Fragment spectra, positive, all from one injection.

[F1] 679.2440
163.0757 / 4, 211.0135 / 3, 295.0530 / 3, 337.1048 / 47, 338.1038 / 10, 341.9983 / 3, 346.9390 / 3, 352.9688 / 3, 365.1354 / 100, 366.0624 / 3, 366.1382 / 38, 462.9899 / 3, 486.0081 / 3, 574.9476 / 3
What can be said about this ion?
Ion formula probably C35H35N8O5S+. A better scan would help confirm this. (p = 0.69). Eluted at 0.6 min.
Ranked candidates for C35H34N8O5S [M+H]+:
  [C-]#[N+]C(=Cc1cc2c(s1)-c1ccc(N(C)CCOC(=O)NCc3ccc(COc4nc(N)nc5nc[nH]c45)cc3)cc1C2(C)C)C(=O)OC (0.19)
  COC(=O)C(C#N)=Cc1cc2c(s1)-c1ccc(N(C)CCOC(=O)NCc3ccc(COc4nc(N)nc5nc[nH]c45)cc3)cc1C2(C)C (0.08)
  none of these (0.73)

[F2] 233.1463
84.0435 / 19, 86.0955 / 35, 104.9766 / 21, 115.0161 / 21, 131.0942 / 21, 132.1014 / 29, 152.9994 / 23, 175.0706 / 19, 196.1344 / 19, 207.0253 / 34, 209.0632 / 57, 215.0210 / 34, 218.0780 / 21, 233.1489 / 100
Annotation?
No confident match or formula. Eluted at 0.6 min.

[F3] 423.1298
123.0433 / 27 <C7H7O2+>, 139.0408 / 33, 141.0561 / 8, 149.0600 / 10, 165.0502 / 6, 180.9900 / 10, 190.0892 / 8, 207.0623 / 9, 220.0466 / 7, 241.0440 / 9, 244.0471 / 7, 273.0742 / 14 <C15H13O5+>, 291.0842 / 100 <C15H15O6+>, 292.0928 / 13 <C15H16O6+•>
Annotation?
Likely formula C20H22O10 ([M+H]+, ion C20H23O10+). Likely class: Flavonoids. (p = 0.75). Eluted at 0.7 min.
Ranked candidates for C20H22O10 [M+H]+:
  Oc1ccc(C2Oc3cc(OC4OCC(O)C(O)C4O)cc(O)c3CC2O)cc1O (0.10)
  OCC1OC(Oc2cc(O)c3c(c2)OC(c2ccc(O)c(O)c2)C(O)C3)C(O)C1O (0.10)
  none of these (0.80)

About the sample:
Species: Homo sapiens
Mass spectrometer: maXis
Study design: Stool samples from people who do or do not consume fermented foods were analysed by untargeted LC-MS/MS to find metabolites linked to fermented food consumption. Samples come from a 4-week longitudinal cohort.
Material: feces
Title: Danone fermentation study
Repository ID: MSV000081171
